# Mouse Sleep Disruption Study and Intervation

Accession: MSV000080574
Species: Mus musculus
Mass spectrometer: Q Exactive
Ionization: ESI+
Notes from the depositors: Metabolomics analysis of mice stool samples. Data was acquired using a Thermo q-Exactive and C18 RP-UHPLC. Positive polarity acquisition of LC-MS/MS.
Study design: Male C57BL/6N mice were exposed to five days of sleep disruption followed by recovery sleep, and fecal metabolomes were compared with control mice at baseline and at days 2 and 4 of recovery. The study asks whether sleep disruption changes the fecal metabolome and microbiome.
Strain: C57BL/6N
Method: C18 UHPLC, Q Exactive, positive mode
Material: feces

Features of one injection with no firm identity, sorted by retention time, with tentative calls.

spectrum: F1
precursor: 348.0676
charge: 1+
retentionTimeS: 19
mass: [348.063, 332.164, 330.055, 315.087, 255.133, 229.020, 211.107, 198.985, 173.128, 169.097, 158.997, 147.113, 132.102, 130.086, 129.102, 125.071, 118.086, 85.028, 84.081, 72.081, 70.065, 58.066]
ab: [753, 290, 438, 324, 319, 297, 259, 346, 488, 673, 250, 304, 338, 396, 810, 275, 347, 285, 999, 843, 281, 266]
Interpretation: By mass alone: 118.086 C5H12NO2+, 85.028 C4H5O2+, 84.081 C5H10N+, 72.081 C4H10N+, 70.065 C4H8N+, 58.066 C3H8N+. Possible markers: 84.081 (lysine or pipecolate immonium), 70.065 (proline immonium). Formula candidates: C12H18N3O5S2+ (score 0.23, explains 91%).

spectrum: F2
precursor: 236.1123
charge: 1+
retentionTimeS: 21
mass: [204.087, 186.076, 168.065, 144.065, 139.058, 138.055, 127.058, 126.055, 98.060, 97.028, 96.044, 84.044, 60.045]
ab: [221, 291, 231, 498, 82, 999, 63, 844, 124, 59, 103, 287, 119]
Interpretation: Likely Methyl 2-acetamido-2-deoxy-glucopyranoside, COC1OC(CO)C(O)C(O)C1NC(C)=O or a close isomer (C9H17NO6, [M+H]+). Class: Organooxygen compounds. Confidence 0.83.
Peak assignments: 60.045 C2H6NO+; 84.044 C4H6NO+; 96.044 C5H6NO+; 97.028 C5H5O2+; 98.060 C5H8NO+; 126.055 C6H8NO2+; 138.055 C7H8NO2+; 144.065 C6H10NO3+; 168.065 C8H10NO3+; 186.076 C8H12NO4+; 204.087 C8H14NO5+
Structure candidates for C9H17NO6 [M+H]+, most likely first: 0.29 Methyl 2-acetamido-2-deoxy-glucopyranoside, COC1OC(CO)C(O)C(O)C1NC(C)=O; 0.04 COC1OC(CO)C(O)C(NC(C)=O)C1O; 0.03 COC1OC(C(O)CO)C(O)C1NC(C)=O; 0.64 other

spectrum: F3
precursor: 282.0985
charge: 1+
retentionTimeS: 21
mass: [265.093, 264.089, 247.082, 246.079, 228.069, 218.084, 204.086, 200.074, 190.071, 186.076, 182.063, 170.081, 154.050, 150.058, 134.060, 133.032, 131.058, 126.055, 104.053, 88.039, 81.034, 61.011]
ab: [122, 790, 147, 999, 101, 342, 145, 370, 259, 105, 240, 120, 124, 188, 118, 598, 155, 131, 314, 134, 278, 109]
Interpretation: C10H20NO6S+; most likely C10H19NO6S as [M+H]+. No structure assigned. Confidence 0.85.
Peak assignments: 61.011 C2H5S+; 81.034 C5H5O+; 88.039 C3H6NO2+; 104.053 C4H10NS+; 126.055 C6H8NO2+; 133.032 C5H9O2S+; 134.060 C8H8NO+; 150.058 C5H12NO2S+; 154.050 C7H8NO3+; 170.081 C8H12NO3+; 182.063 C9H12NOS+; 186.076 C8H12NO4+; 190.071 C7H12NO5+; 200.074 C9H14NO2S+; 204.086 C8H14NO5+; 218.084 C9H16NO3S+; 228.069 C10H14NO3S+; 246.079 C10H16NO4S+; 264.089 C10H18NO5S+
Structure candidates for C10H19NO6S [M+H]+, most likely first: 0.12 CSCCC(NCC(=O)C(O)C(O)CO)C(=O)O; 0.88 other

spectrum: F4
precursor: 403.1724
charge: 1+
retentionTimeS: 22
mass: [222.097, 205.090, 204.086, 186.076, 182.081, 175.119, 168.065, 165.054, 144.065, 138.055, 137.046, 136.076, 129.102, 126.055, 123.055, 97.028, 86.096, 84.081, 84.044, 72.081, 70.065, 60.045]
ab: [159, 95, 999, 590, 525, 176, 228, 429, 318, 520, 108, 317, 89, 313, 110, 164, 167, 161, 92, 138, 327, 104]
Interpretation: By mass alone: 144.065 C6H10NO3+, 86.096 C5H12N+, 84.081 C5H10N+, 84.044 C4H6NO+, 72.081 C4H10N+, 70.065 C4H8N+, 60.045 C2H6NO+. Possible markers: 86.096 (leucine or isoleucine immonium), 84.081 (lysine or pipecolate immonium), 70.065 (proline immonium).

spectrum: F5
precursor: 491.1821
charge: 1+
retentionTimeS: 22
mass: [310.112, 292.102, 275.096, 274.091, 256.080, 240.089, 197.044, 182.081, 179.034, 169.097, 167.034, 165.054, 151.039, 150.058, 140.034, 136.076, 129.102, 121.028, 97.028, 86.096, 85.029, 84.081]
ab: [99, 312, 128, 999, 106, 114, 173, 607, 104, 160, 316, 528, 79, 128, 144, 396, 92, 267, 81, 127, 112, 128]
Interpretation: By mass alone: 140.034 C6H6NO3+, 86.096 C5H12N+, 85.029 C4H5O2+, 84.081 C5H10N+.

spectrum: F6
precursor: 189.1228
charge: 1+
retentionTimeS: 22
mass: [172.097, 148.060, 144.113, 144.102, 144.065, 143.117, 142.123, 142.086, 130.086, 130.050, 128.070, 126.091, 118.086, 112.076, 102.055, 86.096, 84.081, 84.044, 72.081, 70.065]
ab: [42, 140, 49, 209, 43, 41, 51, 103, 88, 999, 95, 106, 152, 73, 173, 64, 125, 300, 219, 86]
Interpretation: C8H17N2O3+; most likely C8H16N2O3 as [M+H]+. No structure assigned. Confidence 0.75.
Peak assignments: 70.065 C4H8N+; 72.081 C4H10N+; 84.044 C4H6NO+; 84.081 C5H10N+; 86.096 C5H12N+; 102.055 C4H8NO2+; 112.076 C6H10NO+; 118.086 C5H12NO2+; 126.091 C7H12NO+; 128.070 C6H10NO2+; 130.050 C5H8NO3+; 130.086 C6H12NO2+; 142.086 C7H12NO2+; 143.117 C7H15N2O+; 144.065 C6H10NO3+; 144.102 C7H14NO2+; 172.097 C8H14NO3+

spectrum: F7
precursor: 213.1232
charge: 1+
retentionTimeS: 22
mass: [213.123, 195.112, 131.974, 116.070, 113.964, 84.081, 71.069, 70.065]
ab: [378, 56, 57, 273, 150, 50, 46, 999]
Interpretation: Likely Pro-Pro, O=C(O)C1CCCN1C(=O)C1CCCN1 or a close isomer (C10H16N2O3, [M+H]+). Confidence 0.72.
Peak assignments: 70.065 C4H8N+; 84.081 C5H10N+; 116.070 C5H10NO2+; 195.112 C10H15N2O2+; 213.123 C10H17N2O3+ (precursor)
Structure candidates for C10H16N2O3 [M+H]+, most likely first: 0.72 Pro-Pro, O=C(O)C1CCCN1C(=O)C1CCCN1; 0.28 other

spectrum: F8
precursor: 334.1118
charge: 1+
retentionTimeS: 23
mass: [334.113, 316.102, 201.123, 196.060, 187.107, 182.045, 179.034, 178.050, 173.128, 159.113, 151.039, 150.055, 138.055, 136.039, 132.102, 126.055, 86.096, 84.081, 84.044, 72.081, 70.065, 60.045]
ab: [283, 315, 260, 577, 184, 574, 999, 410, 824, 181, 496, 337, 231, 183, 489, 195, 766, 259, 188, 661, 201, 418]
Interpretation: C13H20NO9+; most likely C13H19NO9 as [M+H]+. No structure assigned. Confidence 0.78.
Peak assignments: 60.045 C2H6NO+; 70.065 C4H8N+; 72.081 C4H10N+; 84.044 C4H6NO+; 84.081 C5H10N+; 86.096 C5H12N+; 126.055 C6H8NO2+; 132.102 C6H14NO2+; 136.039 C7H6NO2+; 138.055 C7H8NO2+; 150.055 C8H8NO2+; 151.039 C8H7O3+; 178.050 C9H8NO3+; 179.034 C9H7O4+; 182.045 C8H8NO4+; 196.060 C9H10NO4+; 316.102 C13H18NO8+; 334.113 C13H20NO9+ (precursor)
Structure candidates, most likely first: 0.10 5-N-Acetyl-9-O-acetyl-2-deoxy-2,3-didehydro-neuraminic acid, CC(=O)NC1C(O)C=C(C(=O)O)OC1C(O)C(O)COC(C)=O as [M+H]+; 0.08 N-Acetyl-9-O-acetylneuraminic acid, CC(=O)NC1C(O)CC(O)(C(=O)O)OC1C(O)C(O)COC(C)=O as [M+H-H2O]+; 0.06 CC(=O)NC1C(O)CC2(OC(C)=O)OC1C(C(O)CO)OC2=O as [M+H]+; 0.76 other

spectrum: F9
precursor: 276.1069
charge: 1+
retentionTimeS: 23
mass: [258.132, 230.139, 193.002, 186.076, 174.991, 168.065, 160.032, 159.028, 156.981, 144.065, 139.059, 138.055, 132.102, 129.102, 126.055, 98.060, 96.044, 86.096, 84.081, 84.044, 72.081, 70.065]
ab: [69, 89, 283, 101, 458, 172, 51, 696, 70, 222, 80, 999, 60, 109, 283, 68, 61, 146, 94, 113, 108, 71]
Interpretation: [M+H-H2O]+ of C11H19NO8; best candidate, uncertain: N-Acetylmuramic Acid, CC(=O)NC1C(O)OC(CO)C(O)C1OC(C)C(=O)O. Class: Organooxygen compounds. Confidence 0.69.
Peak assignments: 70.065 C4H8N+; 72.081 C4H10N+; 84.044 C4H6NO+; 84.081 C5H10N+; 86.096 C5H12N+; 96.044 C5H6NO+; 98.060 C5H8NO+; 126.055 C6H8NO2+; 132.102 C6H14NO2+; 138.055 C7H8NO2+; 144.065 C6H10NO3+; 168.065 C8H10NO3+; 186.076 C8H12NO4+
Structure candidates, most likely first: 0.69 N-Acetylmuramic Acid, CC(=O)NC1C(O)OC(CO)C(O)C1OC(C)C(=O)O as [M+H-H2O]+; 0.17 CC(O)=NC1C2OCC(O2)C(O)C1OC(C)C(=O)O as [M+H]+; 0.14 other

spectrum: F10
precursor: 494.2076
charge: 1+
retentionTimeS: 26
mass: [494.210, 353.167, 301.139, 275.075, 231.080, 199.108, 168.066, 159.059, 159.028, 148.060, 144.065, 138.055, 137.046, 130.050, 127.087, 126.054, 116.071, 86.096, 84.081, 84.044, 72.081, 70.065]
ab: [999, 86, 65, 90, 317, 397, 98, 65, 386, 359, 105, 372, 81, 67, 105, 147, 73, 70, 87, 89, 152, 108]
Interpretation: By mass alone: 144.065 C6H10NO3+, 130.050 C5H8NO3+, 116.071 C5H10NO2+, 86.096 C5H12N+, 84.081 C5H10N+, 84.044 C4H6NO+, 72.081 C4H10N+, 70.065 C4H8N+. Possible markers: 86.096 (leucine or isoleucine immonium), 84.081 (lysine or pipecolate immonium), 84.044 (glutamate or glutamine fragment).

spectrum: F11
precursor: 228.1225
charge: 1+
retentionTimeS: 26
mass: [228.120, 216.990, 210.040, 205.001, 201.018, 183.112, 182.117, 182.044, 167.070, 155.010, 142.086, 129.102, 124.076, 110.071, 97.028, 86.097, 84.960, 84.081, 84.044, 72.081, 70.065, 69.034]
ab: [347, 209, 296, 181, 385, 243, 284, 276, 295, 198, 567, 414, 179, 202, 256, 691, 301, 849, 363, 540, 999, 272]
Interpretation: C11H18NO4+; most likely C11H17NO4 as [M+H]+. No structure assigned. Class: Carboxylic acids and derivatives. Confidence 0.74.
Peak assignments: 69.034 C4H5O+; 70.065 C4H8N+; 72.081 C4H10N+; 84.044 C4H6NO+; 84.081 C5H10N+; 86.097 C5H12N+; 97.028 C5H5O2+; 124.076 C7H10NO+; 142.086 C7H12NO2+; 167.070 C9H11O3+; 182.117 C10H16NO2+
Structure candidates for C11H17NO4 [M+H]+, most likely first: 0.12 CCC(C)C(NC(=O)C=CC(C)=O)C(=O)O (in silico); 0.03 CC(=O)C=CC(=O)NC(CC(C)C)C(=O)O (in silico); 0.85 other

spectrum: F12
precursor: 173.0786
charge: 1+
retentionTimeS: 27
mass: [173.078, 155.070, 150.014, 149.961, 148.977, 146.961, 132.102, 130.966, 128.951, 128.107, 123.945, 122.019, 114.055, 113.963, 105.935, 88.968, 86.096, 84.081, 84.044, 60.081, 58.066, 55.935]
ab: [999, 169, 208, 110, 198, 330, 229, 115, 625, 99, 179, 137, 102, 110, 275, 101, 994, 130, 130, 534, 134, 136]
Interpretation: Likely inorganic or metal-containing ion. A better scan would help confirm this. Confidence 0.77.

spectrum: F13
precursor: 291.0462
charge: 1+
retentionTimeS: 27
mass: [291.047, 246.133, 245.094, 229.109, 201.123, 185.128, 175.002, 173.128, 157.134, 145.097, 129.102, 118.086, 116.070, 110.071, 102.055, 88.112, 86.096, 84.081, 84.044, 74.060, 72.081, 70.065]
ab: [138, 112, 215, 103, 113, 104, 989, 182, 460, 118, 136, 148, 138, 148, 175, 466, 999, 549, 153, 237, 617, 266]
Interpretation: By mass alone: 102.055 C4H8NO2+, 88.112 C5H14N+, 86.096 C5H12N+, 84.081 C5H10N+, 84.044 C4H6NO+, 74.060 C3H8NO+, 72.081 C4H10N+, 70.065 C4H8N+. Possible markers: 86.096 (leucine or isoleucine immonium), 84.081 (lysine or pipecolate immonium), 84.044 (glutamate or glutamine fragment).

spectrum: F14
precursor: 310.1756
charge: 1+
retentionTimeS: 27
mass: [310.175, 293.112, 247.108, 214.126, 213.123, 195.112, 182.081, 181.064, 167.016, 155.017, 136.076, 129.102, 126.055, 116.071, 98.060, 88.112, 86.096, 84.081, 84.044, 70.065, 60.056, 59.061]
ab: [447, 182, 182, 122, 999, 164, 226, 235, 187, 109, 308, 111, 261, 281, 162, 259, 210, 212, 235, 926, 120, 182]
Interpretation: [M+H]+ of C15H23N3O4; a weak lead is Pro-Pro-Pro, O=C(O)C1CCCN1C(=O)C1CCCN1C(=O)C1CCCN1 or something close to it. Confidence 0.69.
Peak assignments: 59.061 C2H7N2+; 70.065 C4H8N+; 84.044 C4H6NO+; 84.081 C5H10N+; 86.096 C5H12N+; 88.112 C5H14N+; 98.060 C5H8NO+; 116.071 C5H10NO2+; 126.055 C6H8NO2+; 129.102 C6H13N2O+; 136.076 C8H10NO+; 181.064 C13H9O+; 182.081 C9H12NO3+; 195.112 C10H15N2O2+; 213.123 C10H17N2O3+; 247.108 C13H15N2O3+; 310.175 C15H24N3O4+ (precursor)
Structure candidates for C15H23N3O4 [M+H]+, most likely first: 0.69 Pro-Pro-Pro, O=C(O)C1CCCN1C(=O)C1CCCN1C(=O)C1CCCN1; 0.31 other

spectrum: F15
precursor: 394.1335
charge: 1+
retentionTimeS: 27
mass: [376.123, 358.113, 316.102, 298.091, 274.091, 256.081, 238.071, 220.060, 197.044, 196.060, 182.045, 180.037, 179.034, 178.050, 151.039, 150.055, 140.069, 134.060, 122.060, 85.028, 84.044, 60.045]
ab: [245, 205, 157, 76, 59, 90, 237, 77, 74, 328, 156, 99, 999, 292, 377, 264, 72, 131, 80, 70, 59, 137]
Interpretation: [M+H]+ of C15H23NO11; a weak lead is CC(=O)NC1C(O)CC(O)(C(=O)O)OC1C(OC(C)=O)C(O)COC(C)=O or something close to it. Confidence 0.51.
Peak assignments: 60.045 C2H6NO+; 84.044 C4H6NO+; 85.028 C4H5O2+; 122.060 C7H8NO+; 134.060 C8H8NO+; 150.055 C8H8NO2+; 151.039 C8H7O3+; 178.050 C9H8NO3+; 179.034 C9H7O4+; 182.045 C8H8NO4+; 196.060 C9H10NO4+; 197.044 C9H9O5+; 256.081 C11H14NO6+; 274.091 C11H16NO7+; 298.091 C13H16NO7+; 316.102 C13H18NO8+; 358.113 C15H20NO9+; 376.123 C15H22NO10+
Structure candidates for C15H23NO11 [M+H]+, most likely first: 0.37 CC(=O)NC1C(O)CC(O)(C(=O)O)OC1C(OC(C)=O)C(O)COC(C)=O; 0.14 CC(=O)NC1C(O)CC(O)(C(=O)O)OC1C(O)C(COC(C)=O)OC(C)=O; 0.06 CC(=O)NC(C(O)CC(=O)C(=O)O)C(O)C(OC(C)=O)C(O)COC(C)=O; 0.04 CC(=O)NC(C(O)CC(=O)C(=O)O)C(O)C(O)C(COC(C)=O)OC(C)=O; 0.39 other

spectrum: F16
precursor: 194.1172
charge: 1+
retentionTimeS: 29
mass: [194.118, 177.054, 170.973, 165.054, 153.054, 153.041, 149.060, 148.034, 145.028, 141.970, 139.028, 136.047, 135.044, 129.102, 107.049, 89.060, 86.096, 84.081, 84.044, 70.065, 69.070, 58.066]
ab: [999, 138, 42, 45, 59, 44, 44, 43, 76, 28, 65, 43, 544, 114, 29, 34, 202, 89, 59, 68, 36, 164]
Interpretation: C11H16NO2+; most likely C11H15NO2 as [M+H]+. No structure assigned. Confidence 0.81.
Peak assignments: 58.066 C3H8N+; 69.070 C5H9+; 70.065 C4H8N+; 84.044 C4H6NO+; 84.081 C5H10N+; 86.096 C5H12N+; 107.049 C7H7O+; 135.044 C8H7O2+; 149.060 C9H9O2+; 194.118 C11H16NO2+ (precursor)

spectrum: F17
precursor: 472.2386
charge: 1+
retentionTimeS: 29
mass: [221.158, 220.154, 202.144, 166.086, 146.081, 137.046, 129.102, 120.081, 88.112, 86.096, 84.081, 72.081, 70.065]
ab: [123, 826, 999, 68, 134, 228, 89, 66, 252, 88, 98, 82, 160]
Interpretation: Tentative composition C20H34N5O8+. This spectrum alone may not be enough to confirm it. Confidence 0.52.
Peak assignments: 70.065 C4H8N+; 72.081 C4H10N+; 84.081 C5H10N+; 86.096 C5H12N+; 88.112 C5H14N+; 120.081 C8H10N+; 129.102 C6H13N2O+; 137.046 C5H5N4O+; 146.081 C6H12NO3+; 166.086 C9H12NO2+; 202.144 C10H20NO3+

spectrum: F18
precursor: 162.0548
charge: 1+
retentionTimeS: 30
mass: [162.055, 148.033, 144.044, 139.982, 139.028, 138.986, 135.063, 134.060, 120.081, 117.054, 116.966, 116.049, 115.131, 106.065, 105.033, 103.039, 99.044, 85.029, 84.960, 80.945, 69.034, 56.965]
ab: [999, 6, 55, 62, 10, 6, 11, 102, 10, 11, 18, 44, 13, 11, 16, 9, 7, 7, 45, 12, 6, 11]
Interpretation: C9H8NO2+; most likely C9H7NO2 as [M+H]+. No structure assigned. Confidence 0.80.
Peak assignments: 69.034 C4H5O+; 85.029 C4H5O2+; 105.033 C7H5O+; 106.065 C7H8N+; 116.049 C8H6N+; 134.060 C8H8NO+; 144.044 C9H6NO+; 162.055 C9H8NO2+ (precursor)
Structure candidates for C9H7NO2 [M+H]+, most likely first: 0.13 2,4-Quinolinediol, Oc1cc(O)c2ccccc2n1; 0.04 2,3-dihydroisoquinoline-1,4-dione, O=C1CNC(=O)c2ccccc21; 0.03 quinoline-2,6-diol, Oc1ccc2nc(O)ccc2c1; 0.03 1,2-dihydroisoquinoline-3,4-dione, O=C1NCc2ccccc2C1=O; 0.77 other

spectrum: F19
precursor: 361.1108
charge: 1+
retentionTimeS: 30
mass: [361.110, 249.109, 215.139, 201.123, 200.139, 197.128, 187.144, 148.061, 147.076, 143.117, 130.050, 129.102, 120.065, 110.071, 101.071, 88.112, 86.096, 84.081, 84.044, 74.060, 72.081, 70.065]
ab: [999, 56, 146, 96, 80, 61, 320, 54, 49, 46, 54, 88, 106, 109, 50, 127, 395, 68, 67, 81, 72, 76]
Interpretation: By mass alone: 147.076 C5H11N2O3+, 130.050 C5H8NO3+, 120.065 C4H10NO3+, 101.071 C4H9N2O+, 88.112 C5H14N+, 86.096 C5H12N+, 84.081 C5H10N+, 84.044 C4H6NO+, 74.060 C3H8NO+, 72.081 C4H10N+, 70.065 C4H8N+. Possible markers: 86.096 (leucine or isoleucine immonium), 84.081 (lysine or pipecolate immonium), 84.044 (glutamate or glutamine fragment).

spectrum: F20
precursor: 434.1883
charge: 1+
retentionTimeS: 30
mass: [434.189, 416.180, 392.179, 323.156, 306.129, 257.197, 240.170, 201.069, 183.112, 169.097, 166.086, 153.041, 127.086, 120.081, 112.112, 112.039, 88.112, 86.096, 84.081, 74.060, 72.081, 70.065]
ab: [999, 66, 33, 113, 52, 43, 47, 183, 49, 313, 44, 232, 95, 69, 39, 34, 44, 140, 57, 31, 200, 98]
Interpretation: C17H32N5O4S2+; most likely C17H31N5O4S2 as [M+H]+. No structure assigned. A better scan would help confirm this. Confidence 0.81.
Peak assignments: 70.065 C4H8N+; 72.081 C4H10N+; 74.060 C3H8NO+; 84.081 C5H10N+; 86.096 C5H12N+; 88.112 C5H14N+; 112.039 C5H6NO2+; 112.112 C7H14N+; 120.081 C8H10N+; 127.086 C6H11N2O+; 166.086 C9H12NO2+; 169.097 C8H13N2O2+; 183.112 C9H15N2O2+; 240.170 C12H22N3O2+; 257.197 C12H25N4O2+; 323.156 C12H27N4O2S2+; 392.179 C15H30N5O3S2+; 416.180 C17H30N5O3S2+; 434.189 C17H32N5O4S2+ (precursor)

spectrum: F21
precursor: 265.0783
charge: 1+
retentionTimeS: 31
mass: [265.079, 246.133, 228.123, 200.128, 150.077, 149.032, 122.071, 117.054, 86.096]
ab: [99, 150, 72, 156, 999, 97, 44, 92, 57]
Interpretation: Ion formula C10H14N2NaO5+; adduct and structure open.

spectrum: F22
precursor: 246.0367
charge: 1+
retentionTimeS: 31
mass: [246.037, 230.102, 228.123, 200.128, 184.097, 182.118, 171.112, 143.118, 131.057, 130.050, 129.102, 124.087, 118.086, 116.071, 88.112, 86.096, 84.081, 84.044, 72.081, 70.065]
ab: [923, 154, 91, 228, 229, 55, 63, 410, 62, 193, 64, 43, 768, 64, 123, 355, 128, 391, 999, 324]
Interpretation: Ion formula C10H9NNaO5+; adduct and structure open. Another ion of the same compound would help confirm this. Some main peaks are unassigned, so the spectrum may be mixed.
